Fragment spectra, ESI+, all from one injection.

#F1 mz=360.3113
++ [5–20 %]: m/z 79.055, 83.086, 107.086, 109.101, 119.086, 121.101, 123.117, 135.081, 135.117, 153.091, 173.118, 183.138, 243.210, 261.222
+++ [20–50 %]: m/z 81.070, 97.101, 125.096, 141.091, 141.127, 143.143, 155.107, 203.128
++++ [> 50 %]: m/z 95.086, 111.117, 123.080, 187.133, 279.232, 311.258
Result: C20H42NO4+; most likely C20H38O4 as [M+NH4]+. No structure assigned. Observed at 663 s.
Annotated peaks: m/z 79.055 C6H7+ | m/z 81.070 C6H9+ | m/z 83.086 C6H11+ | m/z 95.086 C7H11+ | m/z 97.101 C7H13+ | m/z 107.086 C8H11+ | m/z 109.101 C8H13+ | m/z 111.117 C8H15+ | m/z 119.086 C9H11+ | m/z 121.101 C9H13+ | m/z 123.080 C8H11O+ | m/z 123.117 C9H15+ | m/z 125.096 C8H13O+ | m/z 135.081 C9H11O+ | m/z 135.117 C10H15+ | m/z 141.091 C8H13O2+ | m/z 141.127 C9H17O+ | m/z 143.143 C9H19O+ | m/z 153.091 C9H13O2+ | m/z 155.107 C9H15O2+ | m/z 173.118 C9H17O3+ | m/z 183.138 C11H19O2+ | m/z 187.133 C10H19O3+ | m/z 203.128 C10H19O4+ | m/z 243.210 C18H27+ | m/z 261.222 C18H29O+ | m/z 279.232 C18H31O2+ | m/z 311.258 C19H35O3+

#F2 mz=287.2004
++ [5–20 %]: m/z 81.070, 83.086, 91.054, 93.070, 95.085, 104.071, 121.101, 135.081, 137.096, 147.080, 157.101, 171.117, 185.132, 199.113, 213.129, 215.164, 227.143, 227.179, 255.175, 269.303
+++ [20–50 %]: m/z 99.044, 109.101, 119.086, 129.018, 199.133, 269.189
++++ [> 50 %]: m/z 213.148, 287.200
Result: Best ion formula, uncertain: C19H27O2+. Observed at 631 s.
Structure candidates for C19H26O2 [M+H]+, most likely first: CC1=CCCC2(C)C=CC3=C(CC(C)C(C)(CC1)C3=O)O2, p=0.20 | CC(C)C1=CC(=O)C2(C)CCC(C)C3(C=CC(=O)CC3)C12, p=0.07 | CC12CCC3C(C(=O)C=C4CCCCC43C)C1CCC2=O, p=0.04 | none of these, p=0.69
Annotated peaks: m/z 81.070 C6H9+ | m/z 83.086 C6H11+ | m/z 91.054 C7H7+ | m/z 93.070 C7H9+ | m/z 95.085 C7H11+ | m/z 99.044 C5H7O2+ | m/z 109.101 C8H13+ | m/z 119.086 C9H11+ | m/z 121.101 C9H13+ | m/z 135.081 C9H11O+ | m/z 137.096 C9H13O+ | m/z 147.080 C10H11O+ | m/z 157.101 C12H13+ | m/z 171.117 C13H15+ | m/z 185.132 C14H17+ | m/z 227.143 C16H19O+ | m/z 227.179 C17H23+ | m/z 255.175 C18H23O+ | m/z 269.189 C19H25O+ | m/z 287.200 C19H27O2+ (precursor)

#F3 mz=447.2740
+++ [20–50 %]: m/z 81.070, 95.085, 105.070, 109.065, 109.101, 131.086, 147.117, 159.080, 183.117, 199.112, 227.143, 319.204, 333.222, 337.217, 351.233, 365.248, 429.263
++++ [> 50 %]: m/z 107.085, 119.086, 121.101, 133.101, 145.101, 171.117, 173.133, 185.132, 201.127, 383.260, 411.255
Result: Composition C26H39O6+; not identified further. Observed at 562 s.
Annotated peaks: m/z 81.070 C6H9+ | m/z 95.085 C7H11+ | m/z 105.070 C8H9+ | m/z 107.085 C8H11+ | m/z 109.065 C7H9O+ | m/z 109.101 C8H13+ | m/z 119.086 C9H11+ | m/z 121.101 C9H13+ | m/z 131.086 C10H11+ | m/z 133.101 C10H13+ | m/z 145.101 C11H13+ | m/z 147.117 C11H15+ | m/z 159.080 C11H11O+ | m/z 171.117 C13H15+ | m/z 173.133 C13H17+ | m/z 183.117 C14H15+ | m/z 185.132 C14H17+ | m/z 199.112 C14H15O+ | m/z 201.127 C14H17O+ | m/z 227.143 C16H19O+ | m/z 319.204 C23H27O+ | m/z 333.222 C24H29O+ | m/z 337.217 C23H29O2+ | m/z 351.233 C24H31O2+ | m/z 365.248 C25H33O2+ | m/z 429.263 C26H37O5+

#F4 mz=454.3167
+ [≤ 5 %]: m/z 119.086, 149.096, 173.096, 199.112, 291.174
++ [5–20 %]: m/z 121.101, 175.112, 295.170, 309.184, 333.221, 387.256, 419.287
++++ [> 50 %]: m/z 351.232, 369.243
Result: C25H44NO6+; most likely C25H40O6 as [M+NH4]+. No structure assigned. Observed at 591 s.
Annotated peaks: m/z 119.086 C9H11+ | m/z 121.101 C9H13+ | m/z 149.096 C10H13O+ | m/z 173.096 C12H13O+ | m/z 175.112 C12H15O+ | m/z 199.112 C14H15O+ | m/z 351.232 C24H31O2+ | m/z 369.243 C24H33O3+

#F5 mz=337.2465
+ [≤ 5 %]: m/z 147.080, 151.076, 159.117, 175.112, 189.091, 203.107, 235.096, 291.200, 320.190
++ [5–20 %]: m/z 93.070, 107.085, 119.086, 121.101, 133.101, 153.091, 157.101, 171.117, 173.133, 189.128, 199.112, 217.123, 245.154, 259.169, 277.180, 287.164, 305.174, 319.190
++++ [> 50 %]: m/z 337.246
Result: C17H34N2NaO3+; most likely C17H34N2O3 as [M+Na]+. No structure assigned. This ion alone may not settle the call. Observed at 571 s.
Annotated peaks: m/z 93.070 C7H9+ | m/z 107.085 C8H11+ | m/z 119.086 C9H11+ | m/z 121.101 C9H13+ | m/z 133.101 C10H13+ | m/z 147.080 C10H11O+ | m/z 151.076 C9H11O2+ | m/z 153.091 C9H13O2+ | m/z 157.101 C12H13+ | m/z 159.117 C12H15+ | m/z 171.117 C13H15+ | m/z 173.133 C13H17+ | m/z 175.112 C12H15O+ | m/z 337.246 C17H34N2NaO3+ (precursor)

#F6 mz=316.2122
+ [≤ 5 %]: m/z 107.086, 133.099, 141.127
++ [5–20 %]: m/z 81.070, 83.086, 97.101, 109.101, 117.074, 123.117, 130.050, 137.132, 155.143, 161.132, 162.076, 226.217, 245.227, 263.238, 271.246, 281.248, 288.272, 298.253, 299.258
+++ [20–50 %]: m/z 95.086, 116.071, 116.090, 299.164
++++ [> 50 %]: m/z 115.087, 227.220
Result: Composition C16H30NO5+; not identified further. Much of the strong signal is not assigned to this ion. Observed at 571 s.

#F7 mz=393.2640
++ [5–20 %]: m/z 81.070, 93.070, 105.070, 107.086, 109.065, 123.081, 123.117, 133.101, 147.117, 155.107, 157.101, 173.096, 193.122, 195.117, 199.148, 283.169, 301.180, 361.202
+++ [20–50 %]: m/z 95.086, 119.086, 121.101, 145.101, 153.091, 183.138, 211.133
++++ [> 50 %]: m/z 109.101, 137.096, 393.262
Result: Best ion formula, uncertain: C23H37O5+. This ion alone may not settle the call. Observed at 610 s.
Annotated peaks: m/z 81.070 C6H9+ | m/z 93.070 C7H9+ | m/z 95.086 C7H11+ | m/z 105.070 C8H9+ | m/z 107.086 C8H11+ | m/z 109.065 C7H9O+ | m/z 109.101 C8H13+ | m/z 119.086 C9H11+ | m/z 121.101 C9H13+ | m/z 123.081 C8H11O+ | m/z 123.117 C9H15+ | m/z 133.101 C10H13+ | m/z 137.096 C9H13O+ | m/z 145.101 C11H13+ | m/z 147.117 C11H15+ | m/z 153.091 C9H13O2+ | m/z 155.107 C9H15O2+ | m/z 157.101 C12H13+ | m/z 173.096 C12H13O+ | m/z 183.138 C11H19O2+ | m/z 193.122 C12H17O2+ | m/z 195.117 C15H15+ | m/z 199.148 C15H19+ | m/z 211.133 C12H19O3+ | m/z 393.262 C23H37O5+ (precursor)

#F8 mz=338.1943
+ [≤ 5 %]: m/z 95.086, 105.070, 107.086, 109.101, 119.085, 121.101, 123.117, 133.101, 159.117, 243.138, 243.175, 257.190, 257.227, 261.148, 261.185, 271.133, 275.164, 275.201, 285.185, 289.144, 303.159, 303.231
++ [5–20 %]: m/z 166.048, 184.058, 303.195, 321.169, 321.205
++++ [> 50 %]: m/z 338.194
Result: Composition C16H29NNaO5+; not identified further. This ion alone may not settle the call. Observed at 569 s.

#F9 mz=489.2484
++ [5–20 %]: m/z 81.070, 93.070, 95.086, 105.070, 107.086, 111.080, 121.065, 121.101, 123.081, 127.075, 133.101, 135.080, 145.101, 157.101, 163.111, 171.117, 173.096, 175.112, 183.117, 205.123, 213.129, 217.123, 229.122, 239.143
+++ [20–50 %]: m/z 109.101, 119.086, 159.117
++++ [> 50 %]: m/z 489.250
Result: Best ion formula, uncertain: C27H37O8+. Observed at 589 s.
Annotated peaks: m/z 81.070 C6H9+ | m/z 93.070 C7H9+ | m/z 95.086 C7H11+ | m/z 105.070 C8H9+ | m/z 107.086 C8H11+ | m/z 109.101 C8H13+ | m/z 111.080 C7H11O+ | m/z 119.086 C9H11+ | m/z 121.065 C8H9O+ | m/z 121.101 C9H13+ | m/z 123.081 C8H11O+ | m/z 127.075 C7H11O2+ | m/z 133.101 C10H13+ | m/z 135.080 C9H11O+ | m/z 145.101 C11H13+ | m/z 157.101 C12H13+ | m/z 159.117 C12H15+ | m/z 163.111 C11H15O+ | m/z 171.117 C13H15+ | m/z 173.096 C12H13O+ | m/z 175.112 C12H15O+ | m/z 183.117 C14H15+ | m/z 205.123 C13H17O2+ | m/z 217.123 C14H17O2+ | m/z 229.122 C15H17O2+ | m/z 239.143 C17H19O+ | m/z 489.250 C27H37O8+ (precursor)

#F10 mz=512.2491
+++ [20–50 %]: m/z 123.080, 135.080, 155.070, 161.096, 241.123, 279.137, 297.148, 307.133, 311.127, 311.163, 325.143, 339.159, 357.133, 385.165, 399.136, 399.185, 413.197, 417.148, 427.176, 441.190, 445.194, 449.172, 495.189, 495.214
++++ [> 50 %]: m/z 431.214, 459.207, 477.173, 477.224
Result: Best ion formula, uncertain: C25H38NO10+. Observed at 398 s.

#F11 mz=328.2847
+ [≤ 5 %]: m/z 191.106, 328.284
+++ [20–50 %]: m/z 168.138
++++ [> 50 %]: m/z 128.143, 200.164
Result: C19H38NO3+; most likely C19H37NO3 as [M+H]+. No structure assigned. Observed at 533 s.
Annotated peaks: m/z 128.143 C8H18N+ | m/z 168.138 C10H18NO+ | m/z 200.164 C11H22NO2+ | m/z 328.284 C19H38NO3+ (precursor)

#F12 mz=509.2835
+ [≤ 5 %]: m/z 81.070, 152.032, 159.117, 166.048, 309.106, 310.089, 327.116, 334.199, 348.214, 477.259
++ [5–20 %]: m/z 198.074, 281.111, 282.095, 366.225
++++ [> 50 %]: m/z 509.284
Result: Best ion formula, uncertain: C24H42N2NaO8+. Observed at 597 s.
Annotated peaks: m/z 81.070 C6H9+ | m/z 152.032 C5H7NNaO3+ | m/z 159.117 C12H15+ | m/z 166.048 C6H9NNaO3+ | m/z 198.074 C7H13NNaO4+ | m/z 281.111 C11H18N2NaO5+ | m/z 282.095 C11H17NNaO6+ | m/z 309.106 C12H18N2NaO6+ | m/z 310.089 C12H17NNaO7+ | m/z 327.116 C12H20N2NaO7+ | m/z 334.199 C17H29NNaO4+ | m/z 348.214 C18H31NNaO4+ | m/z 366.225 C18H33NNaO5+ | m/z 477.259 C23H38N2NaO7+ | m/z 509.284 C24H42N2NaO8+ (precursor)

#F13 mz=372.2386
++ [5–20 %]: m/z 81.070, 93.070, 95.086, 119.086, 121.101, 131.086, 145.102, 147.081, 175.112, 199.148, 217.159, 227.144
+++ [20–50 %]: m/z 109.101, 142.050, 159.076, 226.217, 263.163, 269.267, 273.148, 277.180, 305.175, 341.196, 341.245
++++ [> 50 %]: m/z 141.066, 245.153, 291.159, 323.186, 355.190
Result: Composition C19H34NO6+; not identified further. Observed at 594 s.
Annotated peaks: m/z 81.070 C6H9+ | m/z 93.070 C7H9+ | m/z 95.086 C7H11+ | m/z 109.101 C8H13+ | m/z 119.086 C9H11+ | m/z 121.101 C9H13+ | m/z 131.086 C10H11+ | m/z 145.102 C11H13+ | m/z 147.081 C10H11O+ | m/z 175.112 C12H15O+ | m/z 199.148 C15H19+ | m/z 226.217 C14H28NO+ | m/z 227.144 C16H19O+ | m/z 245.153 C16H21O2+ | m/z 273.148 C17H21O3+ | m/z 277.180 C17H25O3+ | m/z 291.159 C17H23O4+ | m/z 305.175 C18H25O4+ | m/z 323.186 C18H27O5+ | m/z 341.196 C18H29O6+

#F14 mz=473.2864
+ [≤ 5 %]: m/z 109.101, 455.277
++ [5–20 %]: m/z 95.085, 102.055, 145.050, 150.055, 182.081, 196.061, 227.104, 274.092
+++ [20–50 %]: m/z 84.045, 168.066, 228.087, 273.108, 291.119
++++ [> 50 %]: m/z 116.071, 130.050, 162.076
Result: Best ion formula, uncertain: C23H41N2O8+. Observed at 573 s.
Annotated peaks: m/z 84.045 C4H6NO+ | m/z 95.085 C7H11+ | m/z 102.055 C4H8NO2+ | m/z 109.101 C8H13+ | m/z 116.071 C5H10NO2+ | m/z 130.050 C5H8NO3+ | m/z 145.050 C6H9O4+ | m/z 150.055 C8H8NO2+ | m/z 162.076 C6H12NO4+ | m/z 168.066 C8H10NO3+ | m/z 182.081 C9H12NO3+ | m/z 196.061 C9H10NO4+ | m/z 228.087 C10H14NO5+ | m/z 273.108 C11H17N2O6+ | m/z 274.092 C11H16NO7+ | m/z 291.119 C11H19N2O7+ | m/z 455.277 C23H39N2O7+

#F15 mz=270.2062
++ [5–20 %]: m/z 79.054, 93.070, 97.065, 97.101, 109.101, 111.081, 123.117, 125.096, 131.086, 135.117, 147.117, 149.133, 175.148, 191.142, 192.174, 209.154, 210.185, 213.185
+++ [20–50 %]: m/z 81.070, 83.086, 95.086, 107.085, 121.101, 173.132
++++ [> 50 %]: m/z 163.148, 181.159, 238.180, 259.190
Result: Composition C15H28NO3+; not identified further. Observed at 576 s.
Annotated peaks: m/z 79.054 C6H7+ | m/z 81.070 C6H9+ | m/z 83.086 C6H11+ | m/z 93.070 C7H9+ | m/z 95.086 C7H11+ | m/z 97.065 C6H9O+ | m/z 97.101 C7H13+ | m/z 107.085 C8H11+ | m/z 109.101 C8H13+ | m/z 111.081 C7H11O+ | m/z 121.101 C9H13+ | m/z 123.117 C9H15+ | m/z 125.096 C8H13O+ | m/z 131.086 C10H11+ | m/z 135.117 C10H15+ | m/z 147.117 C11H15+ | m/z 149.133 C11H17+ | m/z 163.148 C12H19+ | m/z 173.132 C13H17+ | m/z 175.148 C13H19+ | m/z 181.159 C12H21O+ | m/z 191.142 C13H19O+ | m/z 192.174 C13H22N+ | m/z 209.154 C13H21O2+ | m/z 210.185 C13H24NO+ | m/z 213.185 C13H25O2+ | m/z 238.180 C14H24NO2+

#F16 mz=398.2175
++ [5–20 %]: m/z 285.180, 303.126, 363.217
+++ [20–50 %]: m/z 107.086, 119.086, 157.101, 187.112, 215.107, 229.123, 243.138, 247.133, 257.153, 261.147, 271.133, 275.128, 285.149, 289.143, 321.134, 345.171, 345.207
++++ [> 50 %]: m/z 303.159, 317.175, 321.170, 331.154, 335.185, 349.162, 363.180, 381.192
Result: C20H32NO7+; most likely C20H28O7 as [M+NH4]+. No structure assigned. Observed at 516 s.
Annotated peaks: m/z 107.086 C8H11+ | m/z 119.086 C9H11+ | m/z 157.101 C12H13+ | m/z 187.112 C13H15O+ | m/z 215.107 C14H15O2+ | m/z 247.133 C15H19O3+ | m/z 257.153 C17H21O2+ | m/z 271.133 C17H19O3+ | m/z 285.149 C18H21O3+ | m/z 289.143 C17H21O4+ | m/z 303.159 C18H23O4+ | m/z 317.175 C19H25O4+ | m/z 321.134 C17H21O6+ | m/z 321.170 C18H25O5+ | m/z 331.154 C19H23O5+ | m/z 335.185 C19H27O5+ | m/z 345.171 C20H25O5+ | m/z 363.180 C20H27O6+ | m/z 381.192 C20H29O7+

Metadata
Source given for the study: environmental samples
MS platform: Q Exactive
Study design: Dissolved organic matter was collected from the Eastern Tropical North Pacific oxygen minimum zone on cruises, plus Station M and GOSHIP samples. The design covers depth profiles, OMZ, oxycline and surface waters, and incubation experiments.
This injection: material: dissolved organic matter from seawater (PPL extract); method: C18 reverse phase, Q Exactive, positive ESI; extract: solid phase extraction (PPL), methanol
Project: Lab ETNP 2017 and 2018
Repository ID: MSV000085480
